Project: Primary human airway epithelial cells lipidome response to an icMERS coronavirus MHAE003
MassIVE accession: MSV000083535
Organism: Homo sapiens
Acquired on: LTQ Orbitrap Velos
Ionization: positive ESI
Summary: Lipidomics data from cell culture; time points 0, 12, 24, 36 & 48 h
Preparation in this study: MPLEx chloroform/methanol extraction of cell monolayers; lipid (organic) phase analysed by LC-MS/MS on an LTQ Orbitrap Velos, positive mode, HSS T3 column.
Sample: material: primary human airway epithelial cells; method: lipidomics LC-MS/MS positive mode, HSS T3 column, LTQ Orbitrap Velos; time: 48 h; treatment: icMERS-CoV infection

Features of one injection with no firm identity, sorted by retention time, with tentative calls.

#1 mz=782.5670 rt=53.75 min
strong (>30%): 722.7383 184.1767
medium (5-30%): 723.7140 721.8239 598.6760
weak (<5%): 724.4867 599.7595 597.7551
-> Tentative composition C44H81NO8P+. Some main peaks are unassigned, so the spectrum may be mixed.

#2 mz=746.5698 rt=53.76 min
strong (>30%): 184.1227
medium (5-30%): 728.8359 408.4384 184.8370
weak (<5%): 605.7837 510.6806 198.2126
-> Tentative composition C41H81NO8P+. This scan alone may not settle the call. Some main peaks are unassigned, so the spectrum may be mixed.

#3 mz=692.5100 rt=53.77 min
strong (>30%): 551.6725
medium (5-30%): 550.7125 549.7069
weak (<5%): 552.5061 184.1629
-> Reads as inorganic or metal-containing ion.

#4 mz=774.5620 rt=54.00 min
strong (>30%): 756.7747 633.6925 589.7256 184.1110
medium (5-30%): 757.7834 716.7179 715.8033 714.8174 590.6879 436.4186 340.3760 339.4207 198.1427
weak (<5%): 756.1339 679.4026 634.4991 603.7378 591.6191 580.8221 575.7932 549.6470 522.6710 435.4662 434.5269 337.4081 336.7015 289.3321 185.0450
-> Tentative composition C42H81NO9P+. Some main peaks are unassigned, so the spectrum may be mixed.

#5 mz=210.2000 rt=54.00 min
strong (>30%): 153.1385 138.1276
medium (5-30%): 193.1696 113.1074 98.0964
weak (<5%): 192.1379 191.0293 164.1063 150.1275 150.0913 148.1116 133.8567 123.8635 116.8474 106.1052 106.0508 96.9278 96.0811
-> Unassigned.

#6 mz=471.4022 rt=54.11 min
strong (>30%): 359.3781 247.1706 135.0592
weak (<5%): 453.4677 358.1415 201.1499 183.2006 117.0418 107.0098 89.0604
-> Tentative composition C28H55O5+. This scan alone may not settle the call. Some main peaks are unassigned, so the spectrum may be mixed.

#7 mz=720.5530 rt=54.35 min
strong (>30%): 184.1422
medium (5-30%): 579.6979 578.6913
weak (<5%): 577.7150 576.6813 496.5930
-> Tentative composition C39H79NO8P+. This scan alone may not settle the call. Some main peaks are unassigned, so the spectrum may be mixed.

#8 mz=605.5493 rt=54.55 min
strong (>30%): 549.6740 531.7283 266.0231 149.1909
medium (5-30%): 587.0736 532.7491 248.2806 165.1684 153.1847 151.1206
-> Tentative composition C39H73O4+. This scan alone may not settle the call.
